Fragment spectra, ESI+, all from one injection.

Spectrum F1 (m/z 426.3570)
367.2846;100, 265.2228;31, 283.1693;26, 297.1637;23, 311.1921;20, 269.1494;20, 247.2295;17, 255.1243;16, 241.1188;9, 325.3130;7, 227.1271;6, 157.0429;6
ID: Best ion formula, uncertain: C25H48NO4+. tR 7.5 min.

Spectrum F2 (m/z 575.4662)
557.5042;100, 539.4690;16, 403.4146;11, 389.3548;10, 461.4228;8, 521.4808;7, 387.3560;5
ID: Composition C36H63O5+; not identified further. This scan alone may not settle the call. Some main peaks are unassigned, so the spectrum may be mixed. tR 8.7 min.

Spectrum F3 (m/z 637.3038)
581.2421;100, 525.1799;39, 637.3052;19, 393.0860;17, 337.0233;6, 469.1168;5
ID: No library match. Ranked ion formulas (unconfirmed): C27H50NaO15+, score 0.43. Precursor loses C4H8 to 581.2421. tR 8.5 min.

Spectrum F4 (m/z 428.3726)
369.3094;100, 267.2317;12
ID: Best ion formula, uncertain: C25H50NO4+. This scan alone may not settle the call. Some main peaks are unassigned, so the spectrum may be mixed. tR 8.8 min.

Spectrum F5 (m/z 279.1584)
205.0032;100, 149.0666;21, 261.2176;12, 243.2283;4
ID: Composition C16H23O4+; not identified further. This scan alone may not settle the call. Some main peaks are unassigned, so the spectrum may be mixed. tR 8.3 min.

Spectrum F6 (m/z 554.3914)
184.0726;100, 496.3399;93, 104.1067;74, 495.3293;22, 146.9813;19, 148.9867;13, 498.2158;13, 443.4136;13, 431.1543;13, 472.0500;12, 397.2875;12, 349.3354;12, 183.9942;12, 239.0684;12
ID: Best ion formula, uncertain: C26H57N3O7P+. This scan alone may not settle the call. Confidence 0.71. tR 7.6 min.
Fragment ions: 496.3399 = C24H51NO7P+; 397.2875 = C23H42O3P+; 239.0684 = C8H16O6P+; 184.0726 = C5H15NO4P+; 104.1067 = C5H14NO+

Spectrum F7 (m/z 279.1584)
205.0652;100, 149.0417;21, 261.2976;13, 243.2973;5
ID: Composition C16H23O4+; not identified further. This scan alone may not settle the call. Some main peaks are unassigned, so the spectrum may be mixed. tR 7.9 min.

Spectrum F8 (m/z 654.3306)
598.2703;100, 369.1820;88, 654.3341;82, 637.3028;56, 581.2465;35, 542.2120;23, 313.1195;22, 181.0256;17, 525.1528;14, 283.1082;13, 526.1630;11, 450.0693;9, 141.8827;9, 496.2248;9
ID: Best ion formula, uncertain: C33H54NO8P2+. This scan alone may not settle the call. Confidence 0.77. tR 8.2 min.
Fragment ions: 654.3341 = C33H54NO8P2+ precursor; 637.3028 = C33H51O8P2+; 598.2703 = C29H46NO8P2+; 369.1820 = C19H30O5P+; 313.1195 = C15H22O5P+; 283.1082 = C14H20O4P+; 181.0256 = C5H10O5P+

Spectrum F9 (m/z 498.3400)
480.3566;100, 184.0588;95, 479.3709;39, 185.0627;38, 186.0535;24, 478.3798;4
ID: Best ion formula, uncertain: C27H48NO7+. This scan alone may not settle the call. Some main peaks are unassigned, so the spectrum may be mixed. tR 7.3 min.

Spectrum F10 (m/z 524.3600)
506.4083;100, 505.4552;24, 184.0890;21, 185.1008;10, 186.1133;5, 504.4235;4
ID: Best ion formula, uncertain: C26H53NO7P+. What was isolated is the M+2 isotope of that ion. tR 7.8 min.

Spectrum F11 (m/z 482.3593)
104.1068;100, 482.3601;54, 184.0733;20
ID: Likely the lipid LPC O-16:0 (C24H52NO6P, [M+H]+). Confidence 0.84. tR 8.3 min.
Fragment ions: 482.3601 = C24H53NO6P+ precursor; 184.0733 = C5H15NO4P+; 104.1068 = C5H14NO+

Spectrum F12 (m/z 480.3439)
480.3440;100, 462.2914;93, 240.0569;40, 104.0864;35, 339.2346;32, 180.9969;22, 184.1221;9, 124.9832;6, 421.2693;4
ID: Best ion formula, uncertain: C24H51NO6P+. This scan alone may not settle the call. Some main peaks are unassigned, so the spectrum may be mixed. tR 8.2 min.

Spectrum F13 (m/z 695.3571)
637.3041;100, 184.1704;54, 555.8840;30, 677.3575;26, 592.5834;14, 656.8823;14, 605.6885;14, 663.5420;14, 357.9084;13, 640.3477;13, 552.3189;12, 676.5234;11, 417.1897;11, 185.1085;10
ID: Best ion formula, uncertain: C35H57N2O8P2+. This ion alone may not settle the call. tR 7.9 min.

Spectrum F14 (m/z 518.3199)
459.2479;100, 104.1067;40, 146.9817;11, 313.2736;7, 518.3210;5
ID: Likely the lipid LPC 16:0 (C24H50NO7P, [M+Na]+). Confidence 0.73. tR 7.6 min.
Fragment ions: 518.3210 = C24H50NNaO7P+ precursor; 459.2479 = C21H41NaO7P+; 313.2736 = C19H37O3+; 146.9817 = C2H5NaO4P+; 104.1067 = C5H14NO+

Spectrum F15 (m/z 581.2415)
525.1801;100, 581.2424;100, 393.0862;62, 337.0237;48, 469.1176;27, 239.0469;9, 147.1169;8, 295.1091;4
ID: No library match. Ranked ion formulas (unconfirmed): C29H43O8P2+, score 0.22. Precursor loses C4H8 to 525.1801. Fragments with one fitting formula: 147.1169 C11H15+. tR 8.0 min.

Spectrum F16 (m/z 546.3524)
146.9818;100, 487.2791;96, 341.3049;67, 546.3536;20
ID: Likely the lipid LPC 18:0 (C26H54NO7P, [M+Na]+). Confidence 0.74. tR 8.8 min.
Fragment ions: 546.3536 = C26H54NNaO7P+ precursor; 487.2791 = C23H45NaO7P+; 341.3049 = C21H41O3+; 146.9818 = C2H5NaO4P+

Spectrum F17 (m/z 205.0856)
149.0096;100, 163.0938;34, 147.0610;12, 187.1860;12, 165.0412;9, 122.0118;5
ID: Best ion formula, uncertain: C12H13O3+. This scan alone may not settle the call. Some main peaks are unassigned, so the spectrum may be mixed. tR 8.7 min.

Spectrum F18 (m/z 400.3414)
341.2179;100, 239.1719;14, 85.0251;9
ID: Composition C23H46NO4+; not identified further. Some main peaks are unassigned, so the spectrum may be mixed. tR 7.3 min.

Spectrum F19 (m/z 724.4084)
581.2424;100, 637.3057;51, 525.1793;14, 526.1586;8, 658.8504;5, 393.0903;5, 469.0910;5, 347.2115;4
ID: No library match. Ranked ion formulas (unconfirmed): C47H54N3O4+, score 0.10. tR 8.0 min.

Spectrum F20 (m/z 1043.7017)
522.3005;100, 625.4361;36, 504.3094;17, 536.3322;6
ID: Best ion formula, uncertain: C52H105N2O14P2+. This scan alone may not settle the call. Some main peaks are unassigned, so the spectrum may be mixed. tR 7.9 min.

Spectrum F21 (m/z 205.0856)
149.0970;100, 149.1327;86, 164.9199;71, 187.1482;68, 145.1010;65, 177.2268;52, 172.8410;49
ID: Best ion formula, uncertain: C12H13O3+. This scan alone may not settle the call. tR 7.4 min.

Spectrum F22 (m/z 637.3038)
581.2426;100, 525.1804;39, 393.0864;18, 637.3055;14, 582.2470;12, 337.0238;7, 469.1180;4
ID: Best ion formula, uncertain: C33H51O8P2+. Confidence 0.58. tR 7.9 min.
Chance of each structure for C33H50O8P2 [M+H]+: CC(C)(C)c1ccc(OP2(=O)OCC3(CO2)COP(=O)(Oc2ccc(C(C)(C)C)cc2C(C)(C)C)OC3)c(C(C)(C)C)c1: 0.47; something else: 0.53
Fragment ions: 637.3055 = C33H51O8P2+ precursor; 581.2426 = C29H43O8P2+; 525.1804 = C25H35O8P2+; 469.1180 = C21H27O8P2+; 393.0864 = C15H23O8P2+; 337.0238 = C11H15O8P2+

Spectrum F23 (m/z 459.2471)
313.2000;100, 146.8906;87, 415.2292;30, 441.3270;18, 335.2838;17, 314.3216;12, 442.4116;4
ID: Best ion formula, uncertain: C21H41NaO7P+. This scan alone may not settle the call. tR 7.7 min.

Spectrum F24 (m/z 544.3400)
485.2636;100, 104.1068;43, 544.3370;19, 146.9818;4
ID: Best ion formula, uncertain: C28H51NO7P+. tR 7.8 min.

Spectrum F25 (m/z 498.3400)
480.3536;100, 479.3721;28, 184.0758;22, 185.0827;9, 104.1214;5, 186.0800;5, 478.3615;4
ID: Best ion formula, uncertain: C27H48NO7+. This scan alone may not settle the call. Some main peaks are unassigned, so the spectrum may be mixed. tR 7.7 min.

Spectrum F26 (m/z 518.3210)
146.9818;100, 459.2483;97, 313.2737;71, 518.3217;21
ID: Tentatively the lipid LPC 16:0 (C24H50NO7P, [M+Na]+). Confidence 0.64. tR 7.3 min.
Fragment ions: 518.3217 = C24H50NNaO7P+ precursor; 459.2483 = C21H41NaO7P+; 313.2737 = C19H37O3+; 146.9818 = C2H5NaO4P+

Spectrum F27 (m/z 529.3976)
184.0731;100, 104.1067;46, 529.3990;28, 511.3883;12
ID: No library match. Ranked ion formulas (unconfirmed): C32H53N2O4+, score 0.63; C25H58N2O7P+, score 0.33. Top candidate: [M+H]+ of C32H52N2O4. If C32H53N2O4+: fragments: 511.3883 C32H51N2O3+, 104.1067 C5H14NO+. Precursor loses H2O to 511.3883. tR 7.8 min.

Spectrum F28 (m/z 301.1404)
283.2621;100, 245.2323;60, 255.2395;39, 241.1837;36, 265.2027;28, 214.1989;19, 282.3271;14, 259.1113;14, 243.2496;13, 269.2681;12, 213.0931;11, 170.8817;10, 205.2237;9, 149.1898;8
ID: Composition C16H22NaO4+; not identified further. This ion alone may not settle the call. Some main peaks are unassigned, so the spectrum may be mixed. tR 7.2 min.

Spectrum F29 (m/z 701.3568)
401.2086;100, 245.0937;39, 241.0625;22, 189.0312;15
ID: Best ion formula, uncertain: C35H59O10P2+. Confidence 0.75. tR 8.8 min.
Fragment ions: 401.2086 = C20H34O6P+; 245.0937 = C11H18O4P+; 241.0625 = C11H14O4P+; 189.0312 = C7H10O4P+

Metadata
Organism or sample type: Homo sapiens
Instrument: LTQ Velos ETD
Sample: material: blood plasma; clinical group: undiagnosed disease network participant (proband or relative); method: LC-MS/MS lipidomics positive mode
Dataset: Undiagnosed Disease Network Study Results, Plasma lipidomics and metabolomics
